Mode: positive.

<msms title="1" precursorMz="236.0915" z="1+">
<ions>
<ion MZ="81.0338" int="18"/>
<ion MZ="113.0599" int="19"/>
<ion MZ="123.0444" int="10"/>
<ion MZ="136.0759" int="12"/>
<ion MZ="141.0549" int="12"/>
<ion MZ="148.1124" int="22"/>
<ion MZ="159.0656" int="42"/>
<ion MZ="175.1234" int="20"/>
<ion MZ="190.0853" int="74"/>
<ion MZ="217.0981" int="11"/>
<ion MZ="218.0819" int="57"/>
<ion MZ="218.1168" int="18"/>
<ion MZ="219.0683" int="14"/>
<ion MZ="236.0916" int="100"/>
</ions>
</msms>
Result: Neutral losses: H2O to 218.0819, CH2O2 to 190.0853. Ion formula C12H14NO4+; adduct and structure open. (p = 0.98). Eluted at 38 s.

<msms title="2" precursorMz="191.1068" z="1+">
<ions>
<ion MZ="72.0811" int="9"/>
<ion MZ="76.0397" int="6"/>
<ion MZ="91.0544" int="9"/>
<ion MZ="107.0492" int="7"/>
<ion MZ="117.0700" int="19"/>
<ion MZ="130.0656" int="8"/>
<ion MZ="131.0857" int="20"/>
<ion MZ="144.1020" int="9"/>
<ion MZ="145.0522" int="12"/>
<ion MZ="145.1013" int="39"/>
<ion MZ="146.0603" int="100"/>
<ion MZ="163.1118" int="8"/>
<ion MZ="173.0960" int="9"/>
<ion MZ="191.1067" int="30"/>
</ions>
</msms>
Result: Neutral losses: CH2O2 to 145.1013, C2H4O2 to 131.0857. Ion formula C12H15O2+; adduct and structure open. Much of the strong signal is not assigned to this ion. Eluted at 29 s.

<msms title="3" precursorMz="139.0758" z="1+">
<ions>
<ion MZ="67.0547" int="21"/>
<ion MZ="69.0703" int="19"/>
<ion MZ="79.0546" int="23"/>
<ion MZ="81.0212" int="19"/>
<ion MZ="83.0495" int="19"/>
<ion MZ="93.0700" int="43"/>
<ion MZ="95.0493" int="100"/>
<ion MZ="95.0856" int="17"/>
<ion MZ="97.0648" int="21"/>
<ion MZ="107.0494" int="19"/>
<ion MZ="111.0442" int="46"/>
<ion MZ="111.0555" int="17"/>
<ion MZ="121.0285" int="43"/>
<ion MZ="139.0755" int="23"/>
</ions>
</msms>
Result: Neutral losses: C2H4 to 111.0442, C2H2O to 97.0648, CH2O2 to 93.0700, C2H4O2 to 79.0546. Likely formula C8H10O2 ([M+H]+, ion C8H11O2+). (p = 0.89). Eluted at 29 s.

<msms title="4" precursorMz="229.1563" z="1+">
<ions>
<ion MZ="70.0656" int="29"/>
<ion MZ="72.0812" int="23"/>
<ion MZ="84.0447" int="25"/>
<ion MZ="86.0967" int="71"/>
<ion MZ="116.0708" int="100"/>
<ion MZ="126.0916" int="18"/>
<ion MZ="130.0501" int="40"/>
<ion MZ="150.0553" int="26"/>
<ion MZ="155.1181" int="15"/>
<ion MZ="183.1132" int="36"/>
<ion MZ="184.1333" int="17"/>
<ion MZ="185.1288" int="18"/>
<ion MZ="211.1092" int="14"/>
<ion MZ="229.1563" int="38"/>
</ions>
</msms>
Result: Likely formula C11H20N2O3 ([M+H]+, ion C11H21N2O3+). A better scan would help confirm this. (p = 0.85). Eluted at 50 s.
Candidates for C11H20N2O3 [M+H]+, with the chance of each: 7% Leucylproline, CC(C)CC(N)C(=O)N1CCCC1C(=O)O; 3% H-Ile-Pro-OH, CCC(C)C(N)C(=O)N1CCCC1C(=O)O; 90% something else

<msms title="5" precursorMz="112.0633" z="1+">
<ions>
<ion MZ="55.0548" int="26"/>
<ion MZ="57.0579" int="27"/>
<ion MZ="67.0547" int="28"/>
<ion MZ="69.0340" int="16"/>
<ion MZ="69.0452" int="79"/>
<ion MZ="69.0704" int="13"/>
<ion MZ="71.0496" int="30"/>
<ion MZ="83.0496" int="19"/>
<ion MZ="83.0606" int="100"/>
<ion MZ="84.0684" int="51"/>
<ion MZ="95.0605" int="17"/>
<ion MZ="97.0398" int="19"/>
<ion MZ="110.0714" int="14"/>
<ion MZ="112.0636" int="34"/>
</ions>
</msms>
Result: Neutral losses: CO to 84.0684. Fragments with one fitting formula: 97.0398 C4H5N2O+, 95.0605 C5H7N2+, 83.0606 C4H7N2+, 83.0496 C5H7O+, 71.0496 C4H7O+, 69.0452 C3H5N2+, 67.0547 C5H7+, 55.0548 C4H7+. No confident formula. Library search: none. Eluted at 19 s.

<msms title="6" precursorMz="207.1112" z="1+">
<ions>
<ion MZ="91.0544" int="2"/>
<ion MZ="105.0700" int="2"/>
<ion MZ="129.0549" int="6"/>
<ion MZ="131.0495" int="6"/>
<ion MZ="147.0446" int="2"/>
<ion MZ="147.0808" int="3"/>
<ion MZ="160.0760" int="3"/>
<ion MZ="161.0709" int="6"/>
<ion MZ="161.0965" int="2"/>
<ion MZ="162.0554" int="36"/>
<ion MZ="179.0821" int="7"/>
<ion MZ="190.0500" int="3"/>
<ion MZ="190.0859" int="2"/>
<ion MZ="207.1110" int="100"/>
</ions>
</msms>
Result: Tentative composition C9H16N2NaO2+. Another ion of the same compound would help confirm this. Eluted at 47 s.

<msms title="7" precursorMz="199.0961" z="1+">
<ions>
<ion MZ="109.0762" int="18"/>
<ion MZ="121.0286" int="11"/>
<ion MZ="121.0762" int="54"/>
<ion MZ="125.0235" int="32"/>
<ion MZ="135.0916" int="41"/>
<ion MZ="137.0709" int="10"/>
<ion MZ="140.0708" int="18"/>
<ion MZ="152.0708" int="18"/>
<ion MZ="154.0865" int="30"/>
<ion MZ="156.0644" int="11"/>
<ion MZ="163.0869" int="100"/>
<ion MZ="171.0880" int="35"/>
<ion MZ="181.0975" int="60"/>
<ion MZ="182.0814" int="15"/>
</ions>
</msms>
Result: Ion formula C10H15O4+; adduct and structure open. A better scan would help confirm this. Much of the strong signal is not assigned to this ion. Eluted at 32 s.

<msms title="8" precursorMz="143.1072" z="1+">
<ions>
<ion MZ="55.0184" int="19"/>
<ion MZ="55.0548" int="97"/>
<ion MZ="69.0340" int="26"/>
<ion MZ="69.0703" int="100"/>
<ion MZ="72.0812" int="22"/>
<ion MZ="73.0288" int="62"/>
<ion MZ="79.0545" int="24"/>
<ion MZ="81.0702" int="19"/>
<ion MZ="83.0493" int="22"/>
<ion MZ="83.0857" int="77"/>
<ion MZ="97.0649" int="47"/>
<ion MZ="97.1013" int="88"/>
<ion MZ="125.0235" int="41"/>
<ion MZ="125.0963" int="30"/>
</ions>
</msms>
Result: Neutral losses: H2O to 125.0963, CH2O2 to 97.1013, C2H6O to 97.0649, C2H4O2 to 83.0857. Likely formula C8H14O2 ([M+H]+, ion C8H15O2+). (p = 0.79). Eluted at 18 s.

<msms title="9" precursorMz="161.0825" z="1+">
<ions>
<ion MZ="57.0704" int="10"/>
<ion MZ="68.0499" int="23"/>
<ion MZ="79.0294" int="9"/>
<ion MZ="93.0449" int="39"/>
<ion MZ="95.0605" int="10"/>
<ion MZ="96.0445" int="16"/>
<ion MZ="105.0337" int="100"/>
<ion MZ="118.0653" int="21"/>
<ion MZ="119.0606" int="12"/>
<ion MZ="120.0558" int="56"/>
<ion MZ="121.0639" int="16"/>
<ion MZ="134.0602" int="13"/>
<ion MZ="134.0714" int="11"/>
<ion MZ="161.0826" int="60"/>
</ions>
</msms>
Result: Neutral losses: HCN to 134.0714. Tentative composition C8H9N4+. (p = 0.78). Eluted at 21 s.

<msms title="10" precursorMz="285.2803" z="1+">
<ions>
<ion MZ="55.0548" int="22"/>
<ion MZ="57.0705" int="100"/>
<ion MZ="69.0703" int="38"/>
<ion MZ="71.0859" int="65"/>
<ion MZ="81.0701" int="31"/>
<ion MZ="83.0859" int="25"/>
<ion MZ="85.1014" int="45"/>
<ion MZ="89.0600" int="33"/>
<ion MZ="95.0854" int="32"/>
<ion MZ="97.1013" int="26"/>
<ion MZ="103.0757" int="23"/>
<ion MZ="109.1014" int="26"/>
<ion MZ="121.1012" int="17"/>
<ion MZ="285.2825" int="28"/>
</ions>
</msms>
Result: A weak lead: FA 16:0 ethyl ester, C18H36O2, [M+H]+. (p = 0.52). Eluted at 29 s.

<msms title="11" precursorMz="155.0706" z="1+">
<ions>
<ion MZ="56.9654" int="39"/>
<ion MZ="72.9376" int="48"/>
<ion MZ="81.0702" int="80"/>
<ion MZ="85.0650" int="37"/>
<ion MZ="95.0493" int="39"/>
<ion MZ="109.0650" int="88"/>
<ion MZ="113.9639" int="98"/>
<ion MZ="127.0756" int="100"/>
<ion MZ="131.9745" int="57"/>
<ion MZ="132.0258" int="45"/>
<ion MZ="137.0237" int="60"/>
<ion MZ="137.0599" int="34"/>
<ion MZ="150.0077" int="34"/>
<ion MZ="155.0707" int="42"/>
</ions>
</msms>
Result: Neutral losses: CO to 127.0756, CH2O2 to 109.0650, C2H4O2 to 95.0493, C2H2O3 to 81.0702. Fragments with one fitting formula: 85.0650 C5H9O+, 81.0702 C6H9+. No confident formula. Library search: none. Eluted at 56 s.

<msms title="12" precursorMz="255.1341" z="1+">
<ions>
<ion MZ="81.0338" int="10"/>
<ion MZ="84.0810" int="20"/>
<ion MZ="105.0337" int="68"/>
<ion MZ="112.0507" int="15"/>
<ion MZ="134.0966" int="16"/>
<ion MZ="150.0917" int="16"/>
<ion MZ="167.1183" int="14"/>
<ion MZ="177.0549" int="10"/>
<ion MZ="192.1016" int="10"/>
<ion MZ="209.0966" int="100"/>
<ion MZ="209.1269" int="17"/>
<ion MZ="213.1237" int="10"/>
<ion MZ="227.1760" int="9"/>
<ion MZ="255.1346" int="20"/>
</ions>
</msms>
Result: Neutral losses: C2H2O to 213.1237. Likely formula C12H18N2O4 ([M+H]+, ion C12H19N2O4+). (p = 0.83). Eluted at 59 s.
Candidates for C12H18N2O4 [M+H]+, with the chance of each: 24% pyrraline, NC(CCCCn1c(C=O)ccc1CO)C(=O)O; 76% something else

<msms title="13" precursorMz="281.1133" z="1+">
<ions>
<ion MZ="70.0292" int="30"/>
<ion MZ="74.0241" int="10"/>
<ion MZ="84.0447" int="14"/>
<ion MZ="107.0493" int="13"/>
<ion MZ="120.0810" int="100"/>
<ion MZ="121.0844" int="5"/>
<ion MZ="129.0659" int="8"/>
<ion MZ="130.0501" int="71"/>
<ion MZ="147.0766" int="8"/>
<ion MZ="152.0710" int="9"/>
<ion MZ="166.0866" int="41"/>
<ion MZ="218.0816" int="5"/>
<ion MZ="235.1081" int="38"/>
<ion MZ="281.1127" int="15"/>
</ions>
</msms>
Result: Neutral losses: CH2O2 to 235.1081. [M+H]+ of C13H16N2O5; best candidate, uncertain: beta-aspartyl-phenylalanine, NC(CC(=O)NC(Cc1ccccc1)C(=O)O)C(=O)O. (p = 0.58). Eluted at 59 s.
Candidates for C13H16N2O5 [M+H]+, with the chance of each: 58% beta-aspartyl-phenylalanine, NC(CC(=O)NC(Cc1ccccc1)C(=O)O)C(=O)O; 5% Asp-Phe, NC(CC(=O)O)C(=O)NC(Cc1ccccc1)C(=O)O; 37% something else

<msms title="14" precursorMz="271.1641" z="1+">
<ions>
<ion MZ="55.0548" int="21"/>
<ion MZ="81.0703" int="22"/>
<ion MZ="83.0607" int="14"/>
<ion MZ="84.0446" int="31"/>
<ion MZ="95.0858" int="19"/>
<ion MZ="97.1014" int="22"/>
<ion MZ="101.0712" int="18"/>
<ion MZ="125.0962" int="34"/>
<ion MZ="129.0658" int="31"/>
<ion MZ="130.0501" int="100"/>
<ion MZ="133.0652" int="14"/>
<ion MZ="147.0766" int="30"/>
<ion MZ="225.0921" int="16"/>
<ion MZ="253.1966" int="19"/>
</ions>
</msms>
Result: A weak lead: FA 8:1 amide of glutamine, C13H22N2O4, [M+H]+. A better scan would help confirm this. (p = 0.65). Eluted at 21 s.

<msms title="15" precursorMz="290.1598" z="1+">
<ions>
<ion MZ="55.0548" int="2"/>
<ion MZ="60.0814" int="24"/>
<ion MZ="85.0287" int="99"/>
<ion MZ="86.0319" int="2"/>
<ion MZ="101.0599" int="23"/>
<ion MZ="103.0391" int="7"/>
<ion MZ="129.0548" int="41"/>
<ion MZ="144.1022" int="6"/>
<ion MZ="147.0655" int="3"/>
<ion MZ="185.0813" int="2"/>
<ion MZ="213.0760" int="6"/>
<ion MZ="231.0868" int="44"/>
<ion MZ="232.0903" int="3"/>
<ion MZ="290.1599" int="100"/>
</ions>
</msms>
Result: Neutral losses: C3H9N to 231.0868. A weak lead: CAR 6:1;O2, C13H23NO6, [M+H]+. (p = 0.75). Eluted at 46 s.

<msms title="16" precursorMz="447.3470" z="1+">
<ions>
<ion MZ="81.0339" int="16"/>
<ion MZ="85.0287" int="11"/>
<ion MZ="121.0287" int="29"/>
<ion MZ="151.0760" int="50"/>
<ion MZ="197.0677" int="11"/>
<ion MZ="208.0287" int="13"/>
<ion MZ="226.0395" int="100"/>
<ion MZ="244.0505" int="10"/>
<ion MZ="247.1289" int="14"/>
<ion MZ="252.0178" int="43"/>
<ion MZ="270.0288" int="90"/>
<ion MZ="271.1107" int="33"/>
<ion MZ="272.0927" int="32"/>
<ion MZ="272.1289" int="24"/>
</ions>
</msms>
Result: Tentative composition C28H47O4+. Much of the strong signal is not assigned to this ion. Eluted at 51 s.

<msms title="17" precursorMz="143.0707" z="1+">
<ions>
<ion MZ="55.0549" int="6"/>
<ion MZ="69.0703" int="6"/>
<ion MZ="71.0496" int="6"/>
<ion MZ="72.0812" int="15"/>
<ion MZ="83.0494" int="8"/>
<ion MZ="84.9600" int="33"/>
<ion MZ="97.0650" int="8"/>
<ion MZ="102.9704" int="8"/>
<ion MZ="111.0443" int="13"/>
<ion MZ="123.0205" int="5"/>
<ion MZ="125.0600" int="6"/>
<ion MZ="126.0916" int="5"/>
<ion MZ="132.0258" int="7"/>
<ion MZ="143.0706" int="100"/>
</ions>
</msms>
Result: Neutral losses: H2O to 125.0600, CH4O to 111.0443, CH2O2 to 97.0650, C2H4O2 to 83.0494. Tentative composition C7H11O3+. Eluted at 55 s.

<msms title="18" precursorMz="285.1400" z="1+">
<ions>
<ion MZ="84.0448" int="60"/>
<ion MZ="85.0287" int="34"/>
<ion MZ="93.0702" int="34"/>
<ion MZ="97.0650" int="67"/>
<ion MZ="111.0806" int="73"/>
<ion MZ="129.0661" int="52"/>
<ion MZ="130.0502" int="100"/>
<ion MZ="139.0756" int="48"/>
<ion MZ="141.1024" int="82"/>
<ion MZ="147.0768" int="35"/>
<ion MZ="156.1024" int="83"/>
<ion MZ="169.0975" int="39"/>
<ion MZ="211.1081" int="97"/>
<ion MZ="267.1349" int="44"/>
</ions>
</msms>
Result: Fragments with one fitting formula: 156.1024 C8H14NO2+, 147.0768 C5H11N2O3+, 129.0661 C5H9N2O2+, 93.0702 C7H9+, 85.0287 C4H5O2+, 84.0448 C4H6NO+. Often a marker: 84.0448 (glutamate or glutamine fragment); isomers are possible. No confident formula. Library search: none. Eluted at 53 s.

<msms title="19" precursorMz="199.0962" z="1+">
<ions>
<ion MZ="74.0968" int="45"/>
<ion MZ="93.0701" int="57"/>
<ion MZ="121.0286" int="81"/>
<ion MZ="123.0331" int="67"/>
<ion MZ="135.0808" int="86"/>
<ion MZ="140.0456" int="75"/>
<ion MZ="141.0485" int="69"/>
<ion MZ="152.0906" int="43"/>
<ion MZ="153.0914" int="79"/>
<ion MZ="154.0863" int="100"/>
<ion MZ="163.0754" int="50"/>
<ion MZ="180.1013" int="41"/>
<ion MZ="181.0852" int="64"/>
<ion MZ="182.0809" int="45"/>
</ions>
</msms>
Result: Neutral losses: H2O to 181.0852, 2 H2O to 163.0754, CH2O2 to 153.0914, CH2O2 + H2O to 135.0808. Ion formula C10H15O4+; adduct and structure open. A better scan would help confirm this. Eluted at 46 s.

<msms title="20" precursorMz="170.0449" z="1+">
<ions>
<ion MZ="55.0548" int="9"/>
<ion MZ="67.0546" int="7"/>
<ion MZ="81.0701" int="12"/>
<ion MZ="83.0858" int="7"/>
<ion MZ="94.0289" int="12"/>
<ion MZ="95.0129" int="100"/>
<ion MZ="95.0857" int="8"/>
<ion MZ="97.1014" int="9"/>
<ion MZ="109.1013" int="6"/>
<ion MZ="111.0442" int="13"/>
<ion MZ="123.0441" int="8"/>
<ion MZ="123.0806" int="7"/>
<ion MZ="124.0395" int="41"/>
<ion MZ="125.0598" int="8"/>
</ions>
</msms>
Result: Neutral losses: CH2O2 to 124.0395, C2H5NO2 to 95.0129. Likely N-(2-furoyl)glycine, O=C(O)CNC(=O)c1ccco1 or a close isomer (C7H7NO4, [M+H]+). (p = 0.79). Eluted at 30 s.
Candidates for C7H7NO4 [M+H]+, with the chance of each: 42% N-(2-furoyl)glycine, O=C(O)CNC(=O)c1ccco1; 58% something else

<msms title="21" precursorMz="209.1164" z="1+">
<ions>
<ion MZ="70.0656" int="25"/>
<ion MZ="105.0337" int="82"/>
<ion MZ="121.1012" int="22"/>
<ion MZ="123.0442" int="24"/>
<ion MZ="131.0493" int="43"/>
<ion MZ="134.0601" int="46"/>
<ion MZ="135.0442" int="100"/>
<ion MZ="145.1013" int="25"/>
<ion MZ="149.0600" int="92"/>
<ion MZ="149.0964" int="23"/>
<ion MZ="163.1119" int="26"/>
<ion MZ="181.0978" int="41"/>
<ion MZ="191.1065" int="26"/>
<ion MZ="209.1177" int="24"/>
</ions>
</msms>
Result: Neutral losses: H2O to 191.1065, CH2O2 to 163.1119, C2H4O2 to 149.0964, CH2O2 + H2O to 145.1013. Fragments with one fitting formula: 149.0964 C10H13O+, 145.1013 C11H13+, 121.1012 C9H13+, 70.0656 C4H8N+. Often a marker: 70.0656 (proline immonium); isomers are possible. No confident formula. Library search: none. Eluted at 27 s.

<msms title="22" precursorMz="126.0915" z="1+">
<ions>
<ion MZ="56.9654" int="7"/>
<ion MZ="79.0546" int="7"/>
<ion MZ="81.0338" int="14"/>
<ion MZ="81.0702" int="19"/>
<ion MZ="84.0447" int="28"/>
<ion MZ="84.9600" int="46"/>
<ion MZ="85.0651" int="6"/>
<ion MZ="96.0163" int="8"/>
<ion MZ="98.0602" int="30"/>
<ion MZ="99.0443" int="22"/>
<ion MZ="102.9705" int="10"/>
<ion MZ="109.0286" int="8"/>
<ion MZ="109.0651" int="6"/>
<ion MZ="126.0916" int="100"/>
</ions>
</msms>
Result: Neutral losses: C2H4 to 98.0602, C3H6 to 84.0447, CH3NO to 81.0702, C2H7N to 81.0338. Ion formula C7H12NO+; adduct and structure open. May be an in-source fragment. (p = 0.95). Eluted at 44 s.

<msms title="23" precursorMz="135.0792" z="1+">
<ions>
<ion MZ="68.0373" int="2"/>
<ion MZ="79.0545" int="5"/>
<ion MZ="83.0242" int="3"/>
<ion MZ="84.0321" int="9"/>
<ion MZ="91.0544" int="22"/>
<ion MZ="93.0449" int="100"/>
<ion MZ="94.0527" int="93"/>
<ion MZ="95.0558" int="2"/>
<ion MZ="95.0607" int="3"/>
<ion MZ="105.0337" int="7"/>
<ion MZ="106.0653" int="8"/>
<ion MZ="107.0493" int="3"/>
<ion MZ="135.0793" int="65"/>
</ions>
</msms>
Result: Fragments with one fitting formula: 106.0653 C7H8N+, 93.0449 C5H5N2+, 91.0544 C7H7+, 79.0545 C6H7+. Often a marker: 91.0544 (benzyl or tropylium); isomers are possible. No confident formula. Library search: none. Eluted at 30 s.

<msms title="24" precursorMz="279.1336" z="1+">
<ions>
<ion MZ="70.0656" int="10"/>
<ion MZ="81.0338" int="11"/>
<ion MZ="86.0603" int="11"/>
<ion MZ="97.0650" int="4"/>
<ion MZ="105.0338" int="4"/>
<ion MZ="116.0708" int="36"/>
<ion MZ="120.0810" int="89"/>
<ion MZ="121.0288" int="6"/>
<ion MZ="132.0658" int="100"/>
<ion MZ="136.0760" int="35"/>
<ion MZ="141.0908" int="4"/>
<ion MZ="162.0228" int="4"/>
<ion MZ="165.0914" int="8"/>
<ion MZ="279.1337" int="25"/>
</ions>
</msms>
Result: [M+H]+ of C14H18N2O4; a weak lead is tyrosyl-proline, NC(Cc1ccc(O)cc1)C(=O)N1CCCC1C(=O)O or something close to it. (p = 0.69). Eluted at 49 s.
Candidates for C14H18N2O4 [M+H]+, with the chance of each: 31% tyrosyl-proline, NC(Cc1ccc(O)cc1)C(=O)N1CCCC1C(=O)O; 12% NC(Cc1ccccc1)C(=O)N1CC(O)CC1C(=O)O; 57% something else

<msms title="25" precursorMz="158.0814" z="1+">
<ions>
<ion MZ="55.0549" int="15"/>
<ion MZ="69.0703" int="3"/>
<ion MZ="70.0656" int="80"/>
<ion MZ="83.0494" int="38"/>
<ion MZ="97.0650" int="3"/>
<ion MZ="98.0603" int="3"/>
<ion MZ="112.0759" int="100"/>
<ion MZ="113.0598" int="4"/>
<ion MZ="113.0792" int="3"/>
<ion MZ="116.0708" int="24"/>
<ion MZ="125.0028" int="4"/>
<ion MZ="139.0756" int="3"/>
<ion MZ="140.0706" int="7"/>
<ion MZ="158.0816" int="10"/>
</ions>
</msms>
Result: Neutral losses: C2H2O to 116.0708, CH2O2 to 112.0759, C2H5NO2 to 83.0494. Likely formula C7H11NO3 ([M+H]+, ion C7H12NO3+). A better scan would help confirm this. (p = 0.88). Eluted at 43 s.

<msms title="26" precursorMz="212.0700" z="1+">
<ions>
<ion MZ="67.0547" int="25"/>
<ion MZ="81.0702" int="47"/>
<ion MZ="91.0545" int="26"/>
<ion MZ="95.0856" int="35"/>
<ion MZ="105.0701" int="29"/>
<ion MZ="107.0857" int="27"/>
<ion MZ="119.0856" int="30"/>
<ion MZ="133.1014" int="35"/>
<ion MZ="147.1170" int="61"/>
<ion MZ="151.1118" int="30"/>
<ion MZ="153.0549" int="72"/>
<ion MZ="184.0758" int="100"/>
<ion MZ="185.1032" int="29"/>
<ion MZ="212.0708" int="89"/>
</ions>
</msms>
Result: Neutral losses: CO to 184.0758. Fragments with one fitting formula: 133.1014 C10H13+, 119.0856 C9H11+, 105.0701 C8H9+, 91.0545 C7H7+, 81.0702 C6H9+, 67.0547 C5H7+. Often a marker: 91.0545 (benzyl or tropylium); isomers are possible. No confident formula. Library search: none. Eluted at 26 s.

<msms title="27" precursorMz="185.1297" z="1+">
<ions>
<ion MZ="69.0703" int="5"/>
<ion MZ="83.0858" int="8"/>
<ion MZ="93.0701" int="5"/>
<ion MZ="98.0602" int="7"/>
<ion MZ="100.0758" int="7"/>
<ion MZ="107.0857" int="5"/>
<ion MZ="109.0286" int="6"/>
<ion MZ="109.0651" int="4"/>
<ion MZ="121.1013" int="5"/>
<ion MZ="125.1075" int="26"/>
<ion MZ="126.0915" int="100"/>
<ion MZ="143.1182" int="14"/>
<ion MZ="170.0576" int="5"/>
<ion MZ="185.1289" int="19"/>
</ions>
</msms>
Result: Neutral losses: C2H2O to 143.1182. Likely formula C9H16N2O2 ([M+H]+, ion C9H17N2O2+). (p = 0.81). Eluted at 25 s.
Candidates for C9H16N2O2 [M+H]+, with the chance of each: 36% N-[3-(2-oxopyrrolidin-1-yl)propyl]acetamide, CC(=O)NCCCN1CCCC1=O; 64% something else

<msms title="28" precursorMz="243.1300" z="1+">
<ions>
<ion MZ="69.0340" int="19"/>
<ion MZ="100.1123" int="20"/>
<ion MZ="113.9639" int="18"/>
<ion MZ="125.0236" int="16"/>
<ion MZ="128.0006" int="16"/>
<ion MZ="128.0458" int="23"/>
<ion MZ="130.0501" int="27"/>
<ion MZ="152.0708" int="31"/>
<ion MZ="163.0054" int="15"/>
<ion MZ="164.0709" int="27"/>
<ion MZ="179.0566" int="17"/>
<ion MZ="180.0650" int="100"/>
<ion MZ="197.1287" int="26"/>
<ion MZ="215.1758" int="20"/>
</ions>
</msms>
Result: Fragments with one fitting formula: 100.1123 C6H14N+. No confident formula. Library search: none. Eluted at 32 s.

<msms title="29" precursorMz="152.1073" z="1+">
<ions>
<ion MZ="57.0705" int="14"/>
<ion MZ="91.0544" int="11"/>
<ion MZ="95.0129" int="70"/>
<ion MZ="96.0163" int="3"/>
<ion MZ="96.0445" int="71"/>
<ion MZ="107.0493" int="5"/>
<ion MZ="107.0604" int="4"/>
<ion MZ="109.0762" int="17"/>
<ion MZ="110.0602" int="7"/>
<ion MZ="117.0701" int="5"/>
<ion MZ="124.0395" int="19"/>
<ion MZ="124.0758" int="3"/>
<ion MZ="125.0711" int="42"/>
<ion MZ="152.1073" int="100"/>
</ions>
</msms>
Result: Neutral losses: C3H6 to 110.0602, C4H8 to 96.0445. Likely formula C9H13NO ([M+H]+, ion C9H14NO+). Eluted at 45 s.

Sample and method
Species: Homo sapiens
MS platform: Q Exactive
Preparation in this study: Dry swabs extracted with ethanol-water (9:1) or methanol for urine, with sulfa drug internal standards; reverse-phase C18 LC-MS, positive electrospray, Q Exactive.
Clinical group: healthy
Extract: methanol
Material: urine
Method: C18 positive ESI, Q Exactive
Study: Amerindians UrbanizationGradient
MassIVE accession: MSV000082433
